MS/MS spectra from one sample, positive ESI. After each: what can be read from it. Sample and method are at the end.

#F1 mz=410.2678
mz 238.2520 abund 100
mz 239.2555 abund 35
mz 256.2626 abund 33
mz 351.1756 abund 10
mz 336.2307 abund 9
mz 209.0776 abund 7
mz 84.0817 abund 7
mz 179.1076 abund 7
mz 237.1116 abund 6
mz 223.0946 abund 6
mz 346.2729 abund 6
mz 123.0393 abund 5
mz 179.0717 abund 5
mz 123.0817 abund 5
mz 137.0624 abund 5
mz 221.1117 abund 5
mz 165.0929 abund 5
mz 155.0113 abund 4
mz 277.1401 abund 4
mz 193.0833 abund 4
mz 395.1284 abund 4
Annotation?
Probably LPE O-14:1, C19H40NO6P, as [M+H]+. Estimated probability 0.87. tR 5.9 min.
Assigned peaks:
  84.0817: C5H10N+
  123.0817: C8H11O+
  155.0113: C3H8O5P+
  165.0929: C10H13O2+
  179.0717: C10H11O3+
  179.1076: C11H15O2+
  238.2520: C16H32N+
  256.2626: C16H34NO+
  336.2307: C16H35NO4P+ (C3H6O2 lost)

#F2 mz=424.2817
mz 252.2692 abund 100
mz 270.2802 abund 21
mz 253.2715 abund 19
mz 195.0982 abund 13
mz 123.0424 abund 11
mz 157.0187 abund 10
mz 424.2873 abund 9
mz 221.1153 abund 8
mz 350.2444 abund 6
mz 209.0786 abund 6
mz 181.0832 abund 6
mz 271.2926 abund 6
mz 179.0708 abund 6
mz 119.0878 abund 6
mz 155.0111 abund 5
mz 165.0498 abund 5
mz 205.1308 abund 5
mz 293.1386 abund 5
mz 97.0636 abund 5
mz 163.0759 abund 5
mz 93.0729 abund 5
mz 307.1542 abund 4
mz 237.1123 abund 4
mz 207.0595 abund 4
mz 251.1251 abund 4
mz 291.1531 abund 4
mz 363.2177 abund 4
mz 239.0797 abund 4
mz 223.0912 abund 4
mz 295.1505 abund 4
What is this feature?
Tentative composition C20H43NO6P+. Estimated probability 0.53. tR 6.2 min.
Assigned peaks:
  97.0636: C6H9O+
  119.0878: C9H11+
  155.0111: C3H8O5P+
  163.0759: C10H11O2+
  179.0708: C10H11O3+
  252.2692: C17H34N+
  270.2802: C17H36NO+
  350.2444: C17H37NO4P+ (C3H6O2 lost)
  424.2873: precursor

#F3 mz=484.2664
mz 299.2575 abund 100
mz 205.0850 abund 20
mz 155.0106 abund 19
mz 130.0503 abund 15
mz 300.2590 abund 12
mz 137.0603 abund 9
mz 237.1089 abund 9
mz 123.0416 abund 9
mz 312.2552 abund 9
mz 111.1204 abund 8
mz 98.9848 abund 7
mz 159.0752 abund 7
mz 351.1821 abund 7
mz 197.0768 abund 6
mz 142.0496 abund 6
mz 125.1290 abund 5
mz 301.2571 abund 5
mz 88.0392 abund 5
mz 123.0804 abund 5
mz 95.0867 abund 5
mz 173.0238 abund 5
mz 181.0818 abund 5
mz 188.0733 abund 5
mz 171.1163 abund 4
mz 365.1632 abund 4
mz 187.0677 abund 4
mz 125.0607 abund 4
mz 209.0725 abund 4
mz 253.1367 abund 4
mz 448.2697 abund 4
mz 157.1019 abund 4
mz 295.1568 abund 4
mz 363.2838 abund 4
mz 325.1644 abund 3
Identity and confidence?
Tentatively the lipid LPS 15:0 (C21H42NO9P, [M+H]+). Estimated probability 0.64. tR 5.9 min.
Assigned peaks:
  88.0392: C3H6NO2+
  95.0867: C7H11+
  98.9848: H4O4P+
  123.0804: C8H11O+
  130.0503: C5H8NO3+
  142.0496: C6H8NO3+
  155.0106: C3H8O5P+
  171.1163: C13H15+
  188.0733: C11H10NO2+
  205.0850: C12H13O3+
  299.2575: C18H35O3+
  312.2552: C18H34NO3+
  351.1821: C19H27O6+

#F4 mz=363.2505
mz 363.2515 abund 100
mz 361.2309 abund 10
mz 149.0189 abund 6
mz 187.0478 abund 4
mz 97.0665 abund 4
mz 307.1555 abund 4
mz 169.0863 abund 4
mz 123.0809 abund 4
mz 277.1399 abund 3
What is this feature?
Tentative composition C20H36NaO4+. A better scan would help confirm this. tR 5.6 min.

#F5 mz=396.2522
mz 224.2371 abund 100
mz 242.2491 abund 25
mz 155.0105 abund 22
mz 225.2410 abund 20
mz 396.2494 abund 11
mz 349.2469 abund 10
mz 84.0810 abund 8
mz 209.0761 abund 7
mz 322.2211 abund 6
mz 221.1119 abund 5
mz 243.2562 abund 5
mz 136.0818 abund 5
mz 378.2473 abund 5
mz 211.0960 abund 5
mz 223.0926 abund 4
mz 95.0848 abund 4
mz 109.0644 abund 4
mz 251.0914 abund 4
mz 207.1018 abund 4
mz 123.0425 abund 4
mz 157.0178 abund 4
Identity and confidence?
C18H39NO6P+; most likely C18H38NO6P as [M+H]+. No structure assigned. Estimated probability 0.78. tR 5.6 min.
Assigned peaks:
  84.0810: C5H10N+
  95.0848: C7H11+
  109.0644: C7H9O+
  155.0105: C3H8O5P+
  224.2371: C15H30N+
  242.2491: C15H32NO+
  396.2494: precursor

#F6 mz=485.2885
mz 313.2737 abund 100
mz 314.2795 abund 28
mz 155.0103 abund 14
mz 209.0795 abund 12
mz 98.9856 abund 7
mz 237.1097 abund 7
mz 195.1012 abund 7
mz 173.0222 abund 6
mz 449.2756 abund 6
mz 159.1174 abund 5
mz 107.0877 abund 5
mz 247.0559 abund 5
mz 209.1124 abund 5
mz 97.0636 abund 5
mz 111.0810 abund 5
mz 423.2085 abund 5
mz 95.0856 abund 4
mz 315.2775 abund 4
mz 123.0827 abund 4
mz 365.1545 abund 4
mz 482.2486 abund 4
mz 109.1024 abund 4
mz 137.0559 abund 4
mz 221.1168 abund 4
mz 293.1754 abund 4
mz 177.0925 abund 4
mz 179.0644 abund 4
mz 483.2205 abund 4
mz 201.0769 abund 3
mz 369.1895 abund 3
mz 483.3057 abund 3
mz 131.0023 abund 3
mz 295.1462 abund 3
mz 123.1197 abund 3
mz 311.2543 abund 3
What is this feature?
Tentatively the lipid LPG 16:0 (C22H45O9P, [M+H]+). Estimated probability 0.53. tR 6.7 min.
Assigned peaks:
  95.0856: C7H11+
  97.0636: C6H9O+
  98.9856: H4O4P+
  107.0877: C8H11+
  111.0810: C7H11O+
  123.0827: C8H11O+
  155.0103: C3H8O5P+
  159.1174: C12H15+
  313.2737: C19H37O3+

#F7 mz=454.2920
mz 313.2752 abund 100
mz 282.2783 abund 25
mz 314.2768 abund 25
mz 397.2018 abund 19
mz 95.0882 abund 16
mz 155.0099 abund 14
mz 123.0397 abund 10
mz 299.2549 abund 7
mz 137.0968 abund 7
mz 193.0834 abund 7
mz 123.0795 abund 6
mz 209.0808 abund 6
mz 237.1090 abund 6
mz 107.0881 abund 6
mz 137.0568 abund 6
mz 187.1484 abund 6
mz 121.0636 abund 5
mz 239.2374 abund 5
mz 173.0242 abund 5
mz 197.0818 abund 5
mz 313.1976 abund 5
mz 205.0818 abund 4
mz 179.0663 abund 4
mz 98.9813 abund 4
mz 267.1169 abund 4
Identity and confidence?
Probably LPE 16:0, C21H44NO7P, as [M+H]+. Estimated probability 0.78. tR 6.3 min.
Assigned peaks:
  121.0636: C8H9O+
  123.0795: C8H11O+
  137.0968: C9H13O+
  155.0099: C3H8O5P+
  187.1484: C14H19+
  197.0818: C10H13O4+
  239.2374: C16H31O+
  282.2783: C18H36NO+
  313.2752: C19H37O3+

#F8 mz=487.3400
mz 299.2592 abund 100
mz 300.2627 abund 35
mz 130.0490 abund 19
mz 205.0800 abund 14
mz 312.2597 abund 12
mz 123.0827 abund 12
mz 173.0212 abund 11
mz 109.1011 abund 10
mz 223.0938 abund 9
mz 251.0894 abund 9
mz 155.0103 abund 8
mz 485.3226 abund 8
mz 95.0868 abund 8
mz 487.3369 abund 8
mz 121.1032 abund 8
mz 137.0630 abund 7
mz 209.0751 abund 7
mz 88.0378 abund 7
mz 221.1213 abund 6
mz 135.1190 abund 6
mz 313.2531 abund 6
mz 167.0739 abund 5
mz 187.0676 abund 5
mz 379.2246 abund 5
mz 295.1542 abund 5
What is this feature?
C25H47N2O7+; most likely C25H46N2O7 as [M+H]+. No structure assigned. Class: Carboxylic acids and derivatives. A better scan would help confirm this. Estimated probability 0.72. tR 5.9 min.
Structure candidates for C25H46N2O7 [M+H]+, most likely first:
  CCCCCCC(O)CCCCCCCCCCC(=O)NC(CCC(=O)NCC(=O)O)C(=O)O (in silico) 12%
  not listed 88%
Assigned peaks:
  95.0868: C7H11+
  109.1011: C8H13+
  121.1032: C9H13+
  123.0827: C8H11O+
  130.0490: C5H8NO3+
  135.1190: C10H15+
  155.0103: C5H3N2O4+
  173.0212: C5H5N2O5+
  223.0938: C7H15N2O6+
  295.1542: C11H23N2O7+
  299.2592: C18H35O3+
  487.3369: precursor

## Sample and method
Organism: Rhinoceros unicornis
Acquired on: maXis
Study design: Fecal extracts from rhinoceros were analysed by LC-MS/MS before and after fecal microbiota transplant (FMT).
Method: maXis C18 UHPLC positive
Material: feces
Extract: methanol
Data set: SD Zoo - Rhino FMT - Maxis
